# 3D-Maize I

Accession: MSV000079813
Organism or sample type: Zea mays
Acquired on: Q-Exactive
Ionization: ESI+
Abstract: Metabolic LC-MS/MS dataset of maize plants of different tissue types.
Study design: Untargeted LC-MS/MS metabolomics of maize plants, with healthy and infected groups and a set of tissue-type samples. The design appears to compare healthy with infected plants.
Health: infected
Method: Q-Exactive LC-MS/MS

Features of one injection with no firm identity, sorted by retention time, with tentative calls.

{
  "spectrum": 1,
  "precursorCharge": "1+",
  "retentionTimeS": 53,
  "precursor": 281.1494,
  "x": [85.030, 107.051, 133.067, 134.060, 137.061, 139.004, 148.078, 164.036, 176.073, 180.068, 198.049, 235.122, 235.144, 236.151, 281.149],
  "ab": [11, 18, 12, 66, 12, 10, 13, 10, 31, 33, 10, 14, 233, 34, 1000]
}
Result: Tentative composition C14H21N2O4+. This scan alone may not settle the call.
Peaks:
- 281.149 = C14H21N2O4+ (precursor)
- 235.144 = C13H19N2O2+ (loss of CH2O2)
- 180.068 = C12H8N2+•
- 137.061 = C8H9O2+
- 134.060 = C8H8NO+

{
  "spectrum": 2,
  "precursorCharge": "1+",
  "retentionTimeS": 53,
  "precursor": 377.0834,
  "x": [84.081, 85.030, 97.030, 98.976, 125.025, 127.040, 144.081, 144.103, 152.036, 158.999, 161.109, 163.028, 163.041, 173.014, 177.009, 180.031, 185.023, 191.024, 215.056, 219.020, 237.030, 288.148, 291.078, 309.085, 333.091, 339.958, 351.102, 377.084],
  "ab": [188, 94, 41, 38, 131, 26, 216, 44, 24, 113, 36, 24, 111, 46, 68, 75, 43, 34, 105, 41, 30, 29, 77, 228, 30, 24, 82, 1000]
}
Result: Small ions: 144.081 C10H10N+, 84.081 C5H10N+. Possible markers: 84.081 (lysine or pipecolate immonium).

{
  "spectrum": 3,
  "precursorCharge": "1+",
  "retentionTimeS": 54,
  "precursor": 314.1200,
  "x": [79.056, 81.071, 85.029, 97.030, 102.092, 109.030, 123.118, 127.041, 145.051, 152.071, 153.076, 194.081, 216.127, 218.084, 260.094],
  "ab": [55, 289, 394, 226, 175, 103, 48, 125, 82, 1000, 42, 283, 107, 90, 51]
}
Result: Ranked ion formulas (unconfirmed): C18H17FNO3+ (score 0.12, explains 65%). Small ions: 102.092 C5H12NO+, 85.029 C4H5O2+, 81.071 C6H9+.

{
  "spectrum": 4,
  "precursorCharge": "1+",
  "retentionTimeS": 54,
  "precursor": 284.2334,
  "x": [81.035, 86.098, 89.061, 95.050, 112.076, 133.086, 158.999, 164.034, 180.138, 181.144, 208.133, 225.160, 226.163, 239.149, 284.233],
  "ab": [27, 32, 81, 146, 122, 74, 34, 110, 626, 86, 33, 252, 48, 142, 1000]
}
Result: Neutral losses: C3H9N to 225.160. Small ions: 112.076 C6H10NO+, 95.050 C6H7O+.

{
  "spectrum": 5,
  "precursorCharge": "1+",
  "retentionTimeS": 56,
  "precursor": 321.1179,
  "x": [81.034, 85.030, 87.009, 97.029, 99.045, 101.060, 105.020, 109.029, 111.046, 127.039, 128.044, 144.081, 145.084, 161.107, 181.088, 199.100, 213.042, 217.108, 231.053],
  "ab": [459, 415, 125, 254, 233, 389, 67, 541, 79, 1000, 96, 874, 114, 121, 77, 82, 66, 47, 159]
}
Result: Tentative composition C13H21O9+. Another ion of the same compound would help confirm this.
Peaks:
- 217.108 = C10H17O5+
- 127.039 = C6H7O3+
- 109.029 = C6H5O2+
- 101.060 = C5H9O2+
- 99.045 = C5H7O2+
- 97.029 = C5H5O2+
- 81.034 = C5H5O+

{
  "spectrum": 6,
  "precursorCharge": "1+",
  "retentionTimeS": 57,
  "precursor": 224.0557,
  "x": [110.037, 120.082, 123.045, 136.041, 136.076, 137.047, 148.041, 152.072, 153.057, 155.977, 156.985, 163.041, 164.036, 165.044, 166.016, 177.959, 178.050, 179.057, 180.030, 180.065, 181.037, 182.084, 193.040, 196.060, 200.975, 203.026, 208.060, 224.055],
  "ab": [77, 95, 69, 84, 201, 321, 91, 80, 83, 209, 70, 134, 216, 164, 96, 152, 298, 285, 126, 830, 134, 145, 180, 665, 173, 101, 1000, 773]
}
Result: Ion formula C10H10NO5+; adduct and structure open. This scan alone may not settle the call.
Possible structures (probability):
- 6,7-dimethoxy-4H-1,4-benzoxazine-2,3-dione, COc1cc2[nH]c(=O)c(=O)oc2cc1OC as [M+H]+: 0.09
- 2,4-Dihydroxy-6,7-dimethoxy-2H-1,4-benzoxazin-3(4H)-one, COc1cc2c(cc1OC)N(O)C(=O)C(O)O2 as [M+H-H2O]+: 0.04
- 2,4-Dihydroxy-7,8-dimethoxy-2H-1,4-benzoxazin-3(4H)-one, COc1ccc2c(c1OC)OC(O)C(=O)N2O as [M+H-H2O]+: 0.04
- not listed: 0.83
Peaks:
- 224.055 = C10H10NO5+ (precursor)
- 196.060 = C9H10NO4+ (loss of CO)
- 181.037 = C8H7NO4+•
- 180.065 = C9H10NO3+ (loss of CO2)
- 180.030 = C8H6NO4+ (loss of C2H4O)
- 179.057 = C9H9NO3+•
- 178.050 = C9H8NO3+ (loss of CH2O2)
- 137.047 = C7H7NO2+•
- 136.076 = C8H10NO+ (loss of C2O4)

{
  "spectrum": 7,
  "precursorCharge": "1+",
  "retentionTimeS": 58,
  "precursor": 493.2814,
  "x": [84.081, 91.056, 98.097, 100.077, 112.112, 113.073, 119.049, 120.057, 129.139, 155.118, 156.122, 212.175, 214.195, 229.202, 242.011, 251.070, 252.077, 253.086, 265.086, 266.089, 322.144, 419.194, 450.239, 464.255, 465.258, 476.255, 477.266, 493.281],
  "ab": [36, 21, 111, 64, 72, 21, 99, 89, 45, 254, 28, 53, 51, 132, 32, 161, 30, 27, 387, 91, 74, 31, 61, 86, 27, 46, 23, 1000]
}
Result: Tentatively O=C1C2c3cc(ccc3OC2c2ccc(O)cc2)C2CC(O)=NCCCN1CCCCNCCCN2 or a related isomer (C28H36N4O4, [M+H]+). Likely class: 2-arylbenzofuran flavonoids.
Possible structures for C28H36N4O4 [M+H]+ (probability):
- O=C1C2c3cc(ccc3OC2c2ccc(O)cc2)C2CC(O)=NCCCN1CCCCNCCCN2: 0.35
- O=C1CC2NCCCNCCCCN(CCCN1)C(=O)C=Cc1ccc(O)c(c1)Oc1ccc2cc1: 0.12
- O=C1CC2NCCCNCCCCN(CCCN1)C(=O)C1c3c(cccc32)OC1c1ccc(O)cc1: 0.11
- O=C1CC2NCCCCNCCCN(CCCN1)C(=O)C1c3cc2ccc3OC1c1ccc(O)cc1: 0.06
- not listed: 0.36
Peaks:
- 493.281 = C28H37N4O4+ (precursor)
- 476.255 = C28H34N3O4+ (loss of NH3)
- 464.255 = C27H34N3O4+ (loss of CH3N)
- 450.239 = C26H32N3O4+ (loss of C2H5N)
- 322.144 = C20H20NO3+
- 265.086 = C17H13O3+
- 253.086 = C16H13O3+
- 252.077 = C14H10N3O2+
- 251.070 = C16H11O3+
- 229.202 = C11H25N4O+
- 212.175 = C11H22N3O+
- 155.118 = C8H15N2O+
- 129.139 = C7H17N2+
- 120.057 = C8H8O+•
- 119.049 = C8H7O+
- 112.112 = C7H14N+
- 98.097 = C6H12N+
- 84.081 = C5H10N+

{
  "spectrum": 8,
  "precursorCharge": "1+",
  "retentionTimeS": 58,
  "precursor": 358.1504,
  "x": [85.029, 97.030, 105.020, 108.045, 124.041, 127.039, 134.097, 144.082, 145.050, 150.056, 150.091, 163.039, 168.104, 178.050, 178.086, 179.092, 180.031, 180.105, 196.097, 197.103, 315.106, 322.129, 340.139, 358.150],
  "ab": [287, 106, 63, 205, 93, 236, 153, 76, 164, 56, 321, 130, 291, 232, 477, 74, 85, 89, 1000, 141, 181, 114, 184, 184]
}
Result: Tentative composition C16H24NO8+.
Peaks:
- 358.150 = C16H24NO8+ (precursor)
- 340.139 = C16H22NO7+ (loss of H2O)
- 322.129 = C16H20NO6+ (loss of 2 H2O)
- 196.097 = C10H14NO3+
- 178.086 = C10H12NO2+
- 178.050 = C9H8NO3+
- 163.039 = C9H7O3+
- 150.091 = C9H12NO+
- 145.050 = C6H9O4+
- 144.082 = C10H10N+
- 134.097 = C9H12N+
- 127.039 = C6H7O3+
- 108.045 = C6H6NO+
- 85.029 = C4H5O2+

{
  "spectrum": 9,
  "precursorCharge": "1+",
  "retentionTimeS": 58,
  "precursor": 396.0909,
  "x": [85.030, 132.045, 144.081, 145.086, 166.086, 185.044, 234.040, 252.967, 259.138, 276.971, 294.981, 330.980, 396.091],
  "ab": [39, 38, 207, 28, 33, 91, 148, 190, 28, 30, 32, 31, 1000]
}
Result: Tentatively DIMBOA + O-Hex, COc1ccc2c(c1)OC(OC1OC(CO)C(O)C(O)C1O)C(=O)N2O or a related isomer (C15H19NO10, [M+Na]+). This scan alone may not settle the call.
Possible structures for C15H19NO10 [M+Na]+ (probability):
- DIMBOA + O-Hex, COc1ccc2c(c1)OC(OC1OC(CO)C(O)C(O)C1O)C(=O)N2O: 0.51
- COc1ccc2c(c1)OC(O)C(=O)N2OC1OC(CO)C(O)C(O)C1O: 0.03
- not listed: 0.46
Peaks:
- 396.091 = C15H19NNaO10+ (precursor)
- 234.040 = C11H8NO5+
- 185.044 = C8H9O5+
- 166.086 = C9H12NO2+
- 144.081 = C10H10N+
- 132.045 = C8H6NO+
- 85.030 = C4H5O2+

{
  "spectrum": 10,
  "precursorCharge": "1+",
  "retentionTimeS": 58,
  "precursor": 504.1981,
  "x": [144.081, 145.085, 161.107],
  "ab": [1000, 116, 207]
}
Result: Small ions: 161.107 C10H13N2+, 144.081 C10H10N+.

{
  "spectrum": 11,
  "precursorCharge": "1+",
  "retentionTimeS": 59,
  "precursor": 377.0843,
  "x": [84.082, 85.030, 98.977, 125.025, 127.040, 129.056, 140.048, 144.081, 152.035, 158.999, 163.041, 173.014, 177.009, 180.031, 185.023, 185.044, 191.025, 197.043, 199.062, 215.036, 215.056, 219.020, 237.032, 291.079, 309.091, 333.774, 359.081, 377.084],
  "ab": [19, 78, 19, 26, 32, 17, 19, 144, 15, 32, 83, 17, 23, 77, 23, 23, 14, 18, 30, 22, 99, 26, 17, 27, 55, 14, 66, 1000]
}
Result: Small ions: 144.081 C10H10N+.

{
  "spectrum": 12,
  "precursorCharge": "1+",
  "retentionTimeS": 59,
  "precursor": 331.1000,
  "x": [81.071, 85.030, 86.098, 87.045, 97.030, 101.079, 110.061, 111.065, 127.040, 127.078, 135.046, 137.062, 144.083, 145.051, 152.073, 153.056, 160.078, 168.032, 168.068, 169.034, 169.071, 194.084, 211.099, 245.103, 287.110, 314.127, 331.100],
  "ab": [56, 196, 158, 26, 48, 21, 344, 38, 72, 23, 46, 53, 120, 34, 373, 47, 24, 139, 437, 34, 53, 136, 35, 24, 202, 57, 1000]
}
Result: Neutral losses: CO2 to 287.110. Small ions: 110.061 C6H8NO+.

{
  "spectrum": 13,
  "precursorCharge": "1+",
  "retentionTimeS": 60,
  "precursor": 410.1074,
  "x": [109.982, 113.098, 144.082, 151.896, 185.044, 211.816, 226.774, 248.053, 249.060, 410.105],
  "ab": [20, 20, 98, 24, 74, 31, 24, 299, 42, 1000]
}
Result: C16H21NNaO10+; most likely C16H21NO10 as [M+Na]+. No structure assigned. This scan alone may not settle the call.
Possible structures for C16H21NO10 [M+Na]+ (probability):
- COc1ccc2c(c1OC)OC(OC1OC(CO)C(O)C(O)C1O)C(=O)N2: 0.30
- not listed: 0.70
Peaks:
- 410.105 = C16H21NNaO10+ (precursor)
- 249.060 = C9H13O8+
- 248.053 = C10H11NNaO5+

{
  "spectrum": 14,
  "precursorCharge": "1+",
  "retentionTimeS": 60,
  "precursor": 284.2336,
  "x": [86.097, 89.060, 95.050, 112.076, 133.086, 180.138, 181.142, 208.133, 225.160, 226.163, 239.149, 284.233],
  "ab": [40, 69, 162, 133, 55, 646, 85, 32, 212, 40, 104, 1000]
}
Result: Ranked ion formulas (unconfirmed): C15H30N3O2+ (score 0.41, explains 61%). Neutral losses: C3H9N to 225.160. Small ions: 112.076 C6H10NO+, 95.050 C6H7O+, 89.060 C4H9O2+, 86.097 C5H12N+.

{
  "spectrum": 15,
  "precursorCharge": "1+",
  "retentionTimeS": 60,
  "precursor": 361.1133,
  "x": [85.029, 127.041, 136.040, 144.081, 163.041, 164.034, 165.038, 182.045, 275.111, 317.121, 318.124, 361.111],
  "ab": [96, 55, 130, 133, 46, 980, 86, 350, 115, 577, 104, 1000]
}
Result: Small ions: 144.081 C10H10N+, 85.029 C4H5O2+.

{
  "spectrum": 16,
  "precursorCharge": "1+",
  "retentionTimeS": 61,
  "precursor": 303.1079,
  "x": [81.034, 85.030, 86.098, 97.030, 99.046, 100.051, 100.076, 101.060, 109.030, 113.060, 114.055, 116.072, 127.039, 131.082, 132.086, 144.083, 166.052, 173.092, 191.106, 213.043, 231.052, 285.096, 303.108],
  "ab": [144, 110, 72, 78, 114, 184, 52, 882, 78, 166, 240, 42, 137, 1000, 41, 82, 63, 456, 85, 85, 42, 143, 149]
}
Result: Ion formula C13H19O8+; adduct and structure open. Another ion of the same compound would help confirm this.

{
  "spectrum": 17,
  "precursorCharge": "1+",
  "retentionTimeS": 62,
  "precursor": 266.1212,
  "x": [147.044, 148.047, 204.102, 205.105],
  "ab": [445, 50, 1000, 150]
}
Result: C14H20NO2S+; most likely C14H20NO2S as [M]+. No structure assigned.
Possible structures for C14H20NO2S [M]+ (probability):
- C[S+](C)CCCNC(=O)C=Cc1ccc(O)cc1 (in silico): 0.24
- not listed: 0.76
Peaks:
- 204.102 = C12H14NO2+ (loss of C2H6S)
- 147.044 = C9H7O2+

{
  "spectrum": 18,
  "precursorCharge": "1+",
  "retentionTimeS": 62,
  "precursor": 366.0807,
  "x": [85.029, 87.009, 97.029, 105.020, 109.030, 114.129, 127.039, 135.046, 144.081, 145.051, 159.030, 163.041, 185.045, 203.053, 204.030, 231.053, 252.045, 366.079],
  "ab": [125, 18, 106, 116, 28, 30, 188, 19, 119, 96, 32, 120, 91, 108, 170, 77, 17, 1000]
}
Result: C14H17NNaO9+; most likely C14H17NO9 as [M+Na]+. No structure assigned. This scan alone may not settle the call.
Peaks:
- 366.079 = C14H17NNaO9+ (precursor)
- 231.053 = C12H9NO4+•
- 204.030 = C10H6NO4+
- 203.053 = C6H12NaO6+
- 185.045 = C8H9O5+
- 159.030 = C6H7O5+
- 144.081 = C10H10N+
- 127.039 = C6H7O3+
- 97.029 = C5H5O2+
- 85.029 = C4H5O2+

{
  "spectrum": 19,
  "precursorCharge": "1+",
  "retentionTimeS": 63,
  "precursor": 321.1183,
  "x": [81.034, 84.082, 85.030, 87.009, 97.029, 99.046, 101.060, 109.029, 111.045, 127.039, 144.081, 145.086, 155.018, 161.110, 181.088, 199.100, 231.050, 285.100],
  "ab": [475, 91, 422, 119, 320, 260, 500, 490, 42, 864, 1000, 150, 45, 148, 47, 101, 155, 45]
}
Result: Small ions: 127.039 C6H7O3+, 109.029 C6H5O2+, 101.060 C5H9O2+, 97.029 C5H5O2+, 81.034 C5H5O+.
